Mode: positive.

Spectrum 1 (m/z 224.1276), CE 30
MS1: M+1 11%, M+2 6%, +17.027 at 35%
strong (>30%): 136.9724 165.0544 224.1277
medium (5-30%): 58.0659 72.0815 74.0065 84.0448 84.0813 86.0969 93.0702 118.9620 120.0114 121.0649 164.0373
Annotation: Tentative composition C12H18NO3+. This scan alone may not settle the call. Estimated probability 0.75. Retention 10.0 min.
Fragment ions: 58.0659: C3H8N+; 72.0815: C4H10N+; 84.0448: C4H6NO+; 84.0813: C5H10N+; 86.0969: C5H12N+; 93.0702: C7H9+; 121.0649: C8H9O+; 165.0544: C9H9O3+ loss of C3H9N; 224.1277: C12H18NO3+ precursor

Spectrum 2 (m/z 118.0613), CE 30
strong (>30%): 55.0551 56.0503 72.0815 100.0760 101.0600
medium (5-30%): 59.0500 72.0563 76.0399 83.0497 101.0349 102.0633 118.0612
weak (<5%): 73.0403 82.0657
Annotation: Tentative composition C3H8N3O2+. This spectrum alone may not be enough to confirm it. Much of the strong signal is not assigned to this ion. The spectrum may be mixed. Retention 10.0 min.

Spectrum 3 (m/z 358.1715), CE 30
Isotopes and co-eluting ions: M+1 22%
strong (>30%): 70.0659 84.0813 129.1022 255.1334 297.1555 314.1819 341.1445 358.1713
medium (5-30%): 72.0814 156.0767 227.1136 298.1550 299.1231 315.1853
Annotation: Ranked ion formulas (unconfirmed): C14H24N5O6+ (88% of fragment height). The first would be C14H23N5O6 as [M+H]+. Under C14H24N5O6+: main product ions: 341.1445 C14H21N4O6+, 314.1819 C13H24N5O4+, 297.1555 C13H21N4O4+, 255.1334 C12H19N2O4+, 227.1136 C9H15N4O3+, 156.0767 C6H10N3O2+, 129.1022 C6H13N2O+, 84.0813 C5H10N+, 72.0814 C4H10N+, 70.0659 C4H8N+. Mass differences fit NH3 to 341.1445, CO2 to 314.1819. Retention 10.2 min.

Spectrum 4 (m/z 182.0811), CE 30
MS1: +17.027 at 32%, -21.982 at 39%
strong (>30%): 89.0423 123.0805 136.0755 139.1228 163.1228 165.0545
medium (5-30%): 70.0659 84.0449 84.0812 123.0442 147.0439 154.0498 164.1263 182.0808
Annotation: [M+H]+ of C9H11NO3; a weak lead is Tyrosine, NC(Cc1ccc(O)cc1)C(=O)O or something close to it. Estimated probability 0.62. Retention 10.2 min.
Fragment ions: 70.0659: C4H8N+; 84.0449: C4H6NO+ loss of C5H6O2; 84.0812: C5H10N+ loss of C4H2O3; 123.0442: C7H7O2+ loss of C2H5NO; 123.0805: C8H11O+ loss of CHNO2; 136.0755: C8H10NO+ loss of CH2O2; 147.0439: C9H7O2+ loss of H2O + NH3; 154.0498: C7H8NO3+ loss of C2H4; 165.0545: C9H9O3+ loss of NH3; 182.0808: C9H12NO3+ precursor
Structure candidates for C9H11NO3 [M+H]+, most likely first: Tyrosine, NC(Cc1ccc(O)cc1)C(=O)O: 0.25; none of these: 0.75

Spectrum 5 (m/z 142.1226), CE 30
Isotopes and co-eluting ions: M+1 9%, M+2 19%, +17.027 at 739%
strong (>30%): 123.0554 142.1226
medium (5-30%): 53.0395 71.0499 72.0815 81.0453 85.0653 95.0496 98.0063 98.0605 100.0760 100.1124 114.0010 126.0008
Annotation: Ion C8H16NO+, likely [M+H]+ of C8H15NO; structure open. Estimated probability 0.85. Retention 10.3 min.
Fragment ions: 53.0395: C4H5+ loss of C4H11NO; 71.0499: C4H7O+ loss of C4H9N; 72.0815: C4H10N+ loss of C4H6O; 85.0653: C5H9O+ loss of C3H7N; 98.0605: C5H8NO+ loss of C3H8; 100.0760: C5H10NO+ loss of C3H6; 100.1124: C6H14N+ loss of C2H2O; 142.1226: C8H16NO+ precursor

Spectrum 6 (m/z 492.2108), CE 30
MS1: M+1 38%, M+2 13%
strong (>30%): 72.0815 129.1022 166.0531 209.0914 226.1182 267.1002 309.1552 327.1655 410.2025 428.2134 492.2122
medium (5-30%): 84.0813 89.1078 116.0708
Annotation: Low-mass fragments fit 116.0708 C5H10NO2+, 89.1078 C4H13N2+, 84.0813 C5H10N+, 72.0815 C4H10N+. Commonly read as 84.0813 (lysine or pipecolate immonium), though other structures fit. Retention 10.1 min.

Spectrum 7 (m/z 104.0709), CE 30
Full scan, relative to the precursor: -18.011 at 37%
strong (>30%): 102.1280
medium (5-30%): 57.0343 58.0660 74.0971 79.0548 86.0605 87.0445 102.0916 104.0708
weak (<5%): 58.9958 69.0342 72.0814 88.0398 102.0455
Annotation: Tentative composition C4H10NO2+. Possibly formed in the source. Much of the strong signal is not assigned to this ion. Retention 10.1 min.

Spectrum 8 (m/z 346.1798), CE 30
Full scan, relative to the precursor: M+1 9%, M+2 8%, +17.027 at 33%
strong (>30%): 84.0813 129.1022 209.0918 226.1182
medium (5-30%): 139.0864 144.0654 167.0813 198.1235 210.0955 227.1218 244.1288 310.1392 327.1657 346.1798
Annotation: Tentative composition C14H25N4O6+. What was isolated is the M+1 isotope of that ion. Estimated probability 0.87. Retention 10.2 min.

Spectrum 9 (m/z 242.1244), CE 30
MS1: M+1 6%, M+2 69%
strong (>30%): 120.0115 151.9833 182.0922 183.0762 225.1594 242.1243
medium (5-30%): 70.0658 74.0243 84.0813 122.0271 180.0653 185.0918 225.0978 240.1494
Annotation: Mass differences fit NH3 to 225.0978. Retention 10.3 min.

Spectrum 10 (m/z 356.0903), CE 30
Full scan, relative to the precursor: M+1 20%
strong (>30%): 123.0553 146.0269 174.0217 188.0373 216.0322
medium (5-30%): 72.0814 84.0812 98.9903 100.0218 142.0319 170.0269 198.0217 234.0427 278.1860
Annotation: Ranked ion formulas (unconfirmed): C14H18N3O6S+ (93% of fragment height). Low-mass fragments fit 84.0812 C5H10N+, 72.0814 C4H10N+. Commonly read as 84.0812 (lysine or pipecolate immonium), though other structures fit. Retention 10.1 min.

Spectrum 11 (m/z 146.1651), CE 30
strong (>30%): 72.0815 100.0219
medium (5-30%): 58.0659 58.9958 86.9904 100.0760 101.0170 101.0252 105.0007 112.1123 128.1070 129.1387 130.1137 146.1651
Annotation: Composition C7H20N3+; not identified further. Much of the strong signal is not assigned to this ion. The spectrum may be mixed. Retention 10.3 min.

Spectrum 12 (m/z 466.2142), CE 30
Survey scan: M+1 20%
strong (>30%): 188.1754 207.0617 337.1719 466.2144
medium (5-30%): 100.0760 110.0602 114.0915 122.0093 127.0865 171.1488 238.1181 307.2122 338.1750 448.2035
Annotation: Mass differences fit H2O to 448.2035, C5H7NO3 to 337.1719. Low-mass fragments fit 100.0760 C5H10NO+. Retention 10.1 min.

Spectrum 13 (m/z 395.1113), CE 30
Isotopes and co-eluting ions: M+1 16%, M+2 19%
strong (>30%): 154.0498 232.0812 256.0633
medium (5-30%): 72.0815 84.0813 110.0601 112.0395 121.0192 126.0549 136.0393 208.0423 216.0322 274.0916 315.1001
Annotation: Ranked ion formulas (unconfirmed): C14H23N2O9S+ (96% of fragment height). The first would be C14H22N2O9S as [M+H]+. Under C14H23N2O9S+: main product ions: 315.1001 C13H19N2O5S+, 274.0916 C11H16NO7+, 256.0633 C11H14NO4S+, 232.0812 C9H14NO6+, 208.0423 C10H10NO2S+, 154.0498 C7H8NO3+, 136.0393 C7H6NO2+, 126.0549 C6H8NO2+, 112.0395 C5H6NO2+, 110.0601 C6H8NO+, 84.0813 C5H10N+, 72.0815 C4H10N+. Retention 10.4 min.

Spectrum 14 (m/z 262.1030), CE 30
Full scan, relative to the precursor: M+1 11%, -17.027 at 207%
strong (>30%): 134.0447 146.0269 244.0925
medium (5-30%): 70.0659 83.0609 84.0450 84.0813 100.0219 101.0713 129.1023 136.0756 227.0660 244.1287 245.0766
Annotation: Composition C9H16N3O6+; not identified further. Class: Carboxylic acids and derivatives. Estimated probability 0.99. Retention 10.3 min.
Fragment ions: 70.0659: C4H8N+; 83.0609: C4H7N2+; 84.0450: C4H6NO+; 84.0813: C5H10N+; 101.0713: C4H9N2O+; 129.1023: C6H13N2O+; 134.0447: C4H8NO4+; 136.0756: C8H10NO+; 227.0660: C9H11N2O5+ loss of H2O + NH3; 244.0925: C9H14N3O5+ loss of H2O; 245.0766: C9H13N2O6+ loss of NH3

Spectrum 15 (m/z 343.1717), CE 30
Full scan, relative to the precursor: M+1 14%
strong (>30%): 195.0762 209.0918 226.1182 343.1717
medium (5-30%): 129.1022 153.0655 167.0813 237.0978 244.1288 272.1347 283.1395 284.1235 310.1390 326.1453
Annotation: Tentative composition C13H23N6O5+. Estimated probability 0.59. Retention 10.2 min.
Fragment ions: 129.1022: C6H13N2O+; 153.0655: C7H9N2O2+; 167.0813: C8H11N2O2+; 195.0762: C9H11N2O3+; 209.0918: C10H13N2O3+; 226.1182: C10H16N3O3+; 237.0978: C10H13N4O3+; 244.1288: C10H18N3O4+ loss of C3H5N3O; 272.1347: C10H18N5O4+ loss of C3H5NO; 283.1395: C12H19N4O4+ loss of CH4N2O; 310.1390: C12H18N6O4+•; 326.1453: C13H20N5O5+ loss of NH3; 343.1717: C13H23N6O5+ precursor

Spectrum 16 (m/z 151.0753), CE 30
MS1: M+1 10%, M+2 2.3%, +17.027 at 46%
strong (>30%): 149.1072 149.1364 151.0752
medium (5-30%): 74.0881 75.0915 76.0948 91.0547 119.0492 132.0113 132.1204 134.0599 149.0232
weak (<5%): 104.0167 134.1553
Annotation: Tentative composition C9H11O2+. Much of the strong signal is not assigned to this ion. Retention 10.3 min.

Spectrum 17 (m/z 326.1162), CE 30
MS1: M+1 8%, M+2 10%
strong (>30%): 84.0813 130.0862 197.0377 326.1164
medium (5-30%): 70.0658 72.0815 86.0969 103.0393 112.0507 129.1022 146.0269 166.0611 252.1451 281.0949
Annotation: Ranked ion formulas (unconfirmed): C14H20N3O4S+ (92% of fragment height). The first would be C14H19N3O4S as [M+H]+. Under C14H20N3O4S+: assigned ions: 281.0949 C13H17N2O3S+, 197.0377 C8H9N2O2S+, 166.0611 C7H8N3O2+, 146.0269 C5H8NO2S+, 130.0862 C6H12NO2+, 129.1022 C6H13N2O+, 112.0507 C4H6N3O+, 103.0393 C4H7O3+, 86.0969 C5H12N+, 84.0813 C5H10N+, 72.0815 C4H10N+, 70.0658 C4H8N+. Mass differences fit CH3NO to 281.0949. Retention 10.3 min.

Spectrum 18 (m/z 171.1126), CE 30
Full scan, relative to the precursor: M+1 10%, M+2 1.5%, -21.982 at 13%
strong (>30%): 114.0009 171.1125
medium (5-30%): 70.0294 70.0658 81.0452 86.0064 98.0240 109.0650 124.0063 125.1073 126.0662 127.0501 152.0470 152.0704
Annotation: Ion C8H15N2O2+, likely [M+H]+ of C8H14N2O2; structure open. Retention 10.1 min.

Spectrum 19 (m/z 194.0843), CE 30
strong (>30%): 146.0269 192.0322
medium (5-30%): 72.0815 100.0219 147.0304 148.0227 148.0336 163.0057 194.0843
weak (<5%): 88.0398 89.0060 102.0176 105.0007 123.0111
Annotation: Tentative composition C7H16NO3S+. Estimated probability 0.65. The spectrum may be mixed. Retention 10.1 min.
Fragment ions: 72.0815: C4H10N+; 100.0219: C4H6NS+ loss of C3H10O3; 146.0269: C5H8NO2S+ loss of C2H8O; 194.0843: C7H16NO3S+ precursor
Structure candidates for C7H17NO4S [M+H-H2O]+, most likely first: 3-[2-hydroxypropyl(methyl)amino]propane-1-sulfonic acid, CC(O)CN(C)CCCS(=O)(=O)O: 0.14; C[N+](C)(CCO)CCCS(=O)(=O)[O-]: 0.03; none of these: 0.83

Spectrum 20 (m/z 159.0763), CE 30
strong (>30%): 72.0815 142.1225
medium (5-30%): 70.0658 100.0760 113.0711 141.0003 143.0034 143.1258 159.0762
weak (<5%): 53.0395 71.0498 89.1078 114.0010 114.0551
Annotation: Tentative composition C6H11N2O3+. Much of the strong signal is not assigned to this ion. The spectrum may be mixed. Retention 10.2 min.

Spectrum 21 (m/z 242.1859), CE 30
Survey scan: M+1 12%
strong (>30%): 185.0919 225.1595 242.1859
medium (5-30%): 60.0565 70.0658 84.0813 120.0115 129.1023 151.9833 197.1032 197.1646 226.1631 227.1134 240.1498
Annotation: Tentative composition C12H24N3O2+. Much of the strong signal is not assigned to this ion. Retention 10.1 min.

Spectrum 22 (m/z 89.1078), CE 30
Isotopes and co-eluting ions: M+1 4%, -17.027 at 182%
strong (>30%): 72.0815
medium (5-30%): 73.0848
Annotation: Ion C4H13N2+, likely [M+H]+ of C4H12N2; structure open. Class: Organonitrogen compounds. Estimated probability 0.81. Retention 10.1 min.
Fragment ions: 72.0815: C4H10N+ loss of NH3
Structure candidates for C4H12N2 [M+H]+, most likely first: Putrescine, NCCCCN: 0.16; 1,1-Dimethylethylenediamine, CN(C)CCN: 0.05; N-Ethylethylenediamine, CCNCCN: 0.03; none of these: 0.76

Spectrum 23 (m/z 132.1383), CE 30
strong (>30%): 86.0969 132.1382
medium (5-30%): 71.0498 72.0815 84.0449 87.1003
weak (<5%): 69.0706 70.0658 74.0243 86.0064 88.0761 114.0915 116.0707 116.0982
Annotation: Ion C7H18NO+, likely [M+H]+ of C7H17NO; structure open. Estimated probability 0.75. The spectrum may be mixed. Retention 10.0 min.
Fragment ions: 71.0498: C4H7O+ loss of C3H11N; 72.0815: C4H10N+ loss of C3H8O; 86.0969: C5H12N+ loss of C2H6O; 132.1382: C7H18NO+ precursor

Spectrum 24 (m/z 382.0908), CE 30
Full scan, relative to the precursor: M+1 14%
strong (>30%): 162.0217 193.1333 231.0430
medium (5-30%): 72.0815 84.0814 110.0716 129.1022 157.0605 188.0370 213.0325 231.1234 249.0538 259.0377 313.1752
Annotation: Ranked ion formulas (unconfirmed): C12H20N3O9S+ (93% of fragment height); C14H17N5O6P+ (93% of fragment height). Low-mass fragments fit 157.0605 C6H9N2O3+, 84.0814 C5H10N+, 72.0815 C4H10N+. Commonly read as 84.0814 (lysine or pipecolate immonium), though other structures fit. Retention 10.2 min.

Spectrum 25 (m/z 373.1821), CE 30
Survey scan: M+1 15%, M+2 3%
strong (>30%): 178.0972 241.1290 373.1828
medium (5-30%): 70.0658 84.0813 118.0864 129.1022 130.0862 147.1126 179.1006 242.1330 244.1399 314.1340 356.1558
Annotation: Tentatively Citrulline, NC(=O)NCCCC(N)C(=O)O (C6H13N3O3, [2M+Na]+). This ion alone may not settle the call. Estimated probability 0.69. Retention 10.0 min.
Fragment ions: 70.0658: C4H8N+; 84.0813: C5H10N+; 118.0864: C5H12NO2+; 129.1022: C6H13N2O+; 130.0862: C6H12NO2+; 147.1126: C6H15N2O2+; 178.0972: C9H12N3O+; 314.1340: C11H21N3NaO6+ loss of CH5N3; 356.1558: C12H23N5NaO6+ loss of NH3; 373.1828: C12H26N6NaO6+ precursor

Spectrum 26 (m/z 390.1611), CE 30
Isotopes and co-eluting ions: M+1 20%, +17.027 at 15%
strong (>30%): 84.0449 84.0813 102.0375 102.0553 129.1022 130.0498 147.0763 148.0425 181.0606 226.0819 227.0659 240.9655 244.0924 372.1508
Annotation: [M+H]+ of C14H23N5O8; a weak lead is Gln-Asp-Gln, NC(=O)CCC(N)C(=O)NC(CC(=O)O)C(=O)NC(CCC(N)=O)C(=O)O or something close to it. Estimated probability 0.52. Retention 10.1 min.
Fragment ions: 84.0449: C4H6NO+; 84.0813: C5H10N+; 102.0553: C4H8NO2+; 129.1022: C6H13N2O+; 130.0498: C5H8NO3+; 147.0763: C5H11N2O3+; 181.0606: C8H9N2O3+; 226.0819: C9H12N3O4+; 227.0659: C9H11N2O5+; 244.0924: C9H14N3O5+; 372.1508: C14H22N5O7+ loss of H2O
Structure candidates for C14H23N5O8 [M+H]+, most likely first: Gln-Asp-Gln, NC(=O)CCC(N)C(=O)NC(CC(=O)O)C(=O)NC(CCC(N)=O)C(=O)O: 0.15; none of these: 0.85

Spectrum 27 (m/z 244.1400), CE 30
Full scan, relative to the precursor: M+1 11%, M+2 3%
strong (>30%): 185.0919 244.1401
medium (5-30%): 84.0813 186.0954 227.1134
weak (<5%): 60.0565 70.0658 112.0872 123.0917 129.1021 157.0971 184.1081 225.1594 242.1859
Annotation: Tentative composition C9H18N5O3+. This spectrum alone may not be enough to confirm it. Estimated probability 0.80. Retention 10.2 min.
Fragment ions: 70.0658: C4H8N+; 84.0813: C5H10N+; 123.0917: C7H11N2+; 157.0971: C7H13N2O2+ loss of C2H5N3O; 185.0919: C8H13N2O3+ loss of CH5N3; 227.1134: C9H15N4O3+ loss of NH3; 244.1401: C9H18N5O3+ precursor

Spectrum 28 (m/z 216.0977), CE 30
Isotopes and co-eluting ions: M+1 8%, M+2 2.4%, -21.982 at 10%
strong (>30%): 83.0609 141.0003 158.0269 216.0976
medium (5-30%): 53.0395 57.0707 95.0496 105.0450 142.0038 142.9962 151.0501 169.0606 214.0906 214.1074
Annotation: Tentative composition C8H14N3O4+. This spectrum alone may not be enough to confirm it. Much of the strong signal is not assigned to this ion. Retention 10.3 min.

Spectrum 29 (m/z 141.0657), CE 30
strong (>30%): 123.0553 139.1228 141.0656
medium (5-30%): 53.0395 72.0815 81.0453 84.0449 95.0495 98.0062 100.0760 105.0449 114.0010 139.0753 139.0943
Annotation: Ion C6H9N2O2+, likely [M+H]+ of C6H8N2O2; structure open. The spectrum may be mixed. Retention 10.0 min.

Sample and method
Source: Mus musculus gut microbiota
Instrument: Thermo Q Exactive Orbitrap
Study design: Fecal microbiota from mice were cultured anaerobically with 13C-labelled inulin or 13C-cellulose to trace fiber-derived metabolites. The design pairs each mouse sample across the two fibers, and the culture medium was analysed by stable isotope-resolved metabolomics.
Method: HILIC positive mode
Material: culture medium of fecal microbiota
Time: 24 h
Dose: 4 g/L
Treatment: 13C-cellulose
Data set: Analysis of metabolites in gut microbioal culture media and microbial cells
Accession: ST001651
